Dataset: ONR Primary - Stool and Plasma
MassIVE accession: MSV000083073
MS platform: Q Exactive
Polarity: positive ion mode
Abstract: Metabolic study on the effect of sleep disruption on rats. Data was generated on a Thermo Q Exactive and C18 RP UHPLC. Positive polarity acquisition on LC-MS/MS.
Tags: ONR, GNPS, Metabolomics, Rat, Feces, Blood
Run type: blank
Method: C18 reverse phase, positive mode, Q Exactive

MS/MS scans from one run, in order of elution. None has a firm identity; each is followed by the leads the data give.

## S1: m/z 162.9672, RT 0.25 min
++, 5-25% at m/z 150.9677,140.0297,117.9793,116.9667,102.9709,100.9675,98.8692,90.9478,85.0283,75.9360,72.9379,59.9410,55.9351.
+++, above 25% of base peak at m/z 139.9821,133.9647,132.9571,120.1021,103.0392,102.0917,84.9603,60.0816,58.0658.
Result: Likely inorganic or metal-containing ion.

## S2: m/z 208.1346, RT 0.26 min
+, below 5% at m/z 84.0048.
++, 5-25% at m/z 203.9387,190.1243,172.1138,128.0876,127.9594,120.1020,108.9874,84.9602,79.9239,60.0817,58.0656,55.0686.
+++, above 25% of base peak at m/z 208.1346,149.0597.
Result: Losses from the precursor: H2O to 190.1243, 2 H2O to 172.1138. No confident formula. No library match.

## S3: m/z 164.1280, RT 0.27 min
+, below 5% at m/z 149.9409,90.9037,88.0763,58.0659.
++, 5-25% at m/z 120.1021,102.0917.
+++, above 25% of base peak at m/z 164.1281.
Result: Likely tris(2-hydroxyethyl)-methylazanium, C[N+](CCO)(CCO)CCO (C7H18NO3, [M]+).
Structure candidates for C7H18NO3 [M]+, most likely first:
- tris(2-hydroxyethyl)-methylazanium, C[N+](CCO)(CCO)CCO: 73%
- not listed: 27%
Fragment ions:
- 164.1281 C7H18NO3+ precursor
- 120.1021 C5H14NO2+
- 102.0917 C5H12NO+
- 88.0763 C4H10NO+
- 58.0659 C3H8N+

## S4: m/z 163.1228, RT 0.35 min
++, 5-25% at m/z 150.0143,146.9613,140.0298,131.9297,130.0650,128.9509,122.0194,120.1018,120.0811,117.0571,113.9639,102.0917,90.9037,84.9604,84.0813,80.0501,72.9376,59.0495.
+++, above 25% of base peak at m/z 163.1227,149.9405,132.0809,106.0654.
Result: [M+H]+ of C10H14N2; a weak lead is Metanicotine, CNCCC=Cc1cccnc1 or something close to it.

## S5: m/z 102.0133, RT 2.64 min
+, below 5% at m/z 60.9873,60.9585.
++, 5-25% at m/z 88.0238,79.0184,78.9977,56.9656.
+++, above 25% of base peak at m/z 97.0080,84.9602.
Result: Likely inorganic or metal-containing ion.

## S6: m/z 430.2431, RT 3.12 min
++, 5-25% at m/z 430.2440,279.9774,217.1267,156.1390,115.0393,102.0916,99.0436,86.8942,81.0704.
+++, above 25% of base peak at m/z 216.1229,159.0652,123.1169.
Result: Likely COC(=O)CCC(=O)OCCN1C(C)(C)CC(OC(=O)CCC(=O)OC)CC1(C)C (C21H35NO8, [M+H]+).
Structure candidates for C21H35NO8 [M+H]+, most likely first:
- COC(=O)CCC(=O)OCCN1C(C)(C)CC(OC(=O)CCC(=O)OC)CC1(C)C: 77%
- not listed: 23%
Fragment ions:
- 430.2440 C21H36NO8+ precursor
- 216.1229 C10H18NO4+
- 159.0652 C7H11O4+ (piece *CCOC(=O)CCC(=O)OC)
- 156.1390 C9H18NO+
- 123.1169 C9H15+
- 115.0393 C5H7O3+ (piece *C(=O)CCC(=O)OC)
- 102.0916 C5H12NO+
- 99.0436 C5H7O2+
- 81.0704 C6H9+

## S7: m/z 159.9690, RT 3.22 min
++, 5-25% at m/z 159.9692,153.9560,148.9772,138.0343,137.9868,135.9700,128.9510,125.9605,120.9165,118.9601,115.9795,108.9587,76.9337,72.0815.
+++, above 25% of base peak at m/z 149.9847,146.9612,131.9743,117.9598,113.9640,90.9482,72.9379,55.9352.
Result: Likely inorganic or metal-containing ion.

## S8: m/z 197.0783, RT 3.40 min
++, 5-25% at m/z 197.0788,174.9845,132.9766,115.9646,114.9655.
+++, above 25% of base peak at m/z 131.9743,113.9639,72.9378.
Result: Likely inorganic or metal-containing ion.

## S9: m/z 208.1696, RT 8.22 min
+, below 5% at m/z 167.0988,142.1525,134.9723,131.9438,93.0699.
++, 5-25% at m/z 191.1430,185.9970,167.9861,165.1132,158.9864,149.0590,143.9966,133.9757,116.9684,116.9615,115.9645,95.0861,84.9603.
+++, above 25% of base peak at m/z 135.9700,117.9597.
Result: Composition C13H22NO+; not identified further. This scan alone may not settle the call. Some main peaks are unassigned, so the spectrum may be mixed.

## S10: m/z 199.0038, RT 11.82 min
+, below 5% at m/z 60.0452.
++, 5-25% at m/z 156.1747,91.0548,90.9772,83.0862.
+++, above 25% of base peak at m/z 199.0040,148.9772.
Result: No confident formula. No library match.

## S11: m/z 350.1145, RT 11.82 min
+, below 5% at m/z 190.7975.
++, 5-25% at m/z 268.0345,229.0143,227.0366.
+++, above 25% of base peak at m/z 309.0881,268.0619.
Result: Tentative formulas, best first: C17H21NO5P+ 0.60. If right, neutral C17H20NO5P, [M+H]+. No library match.
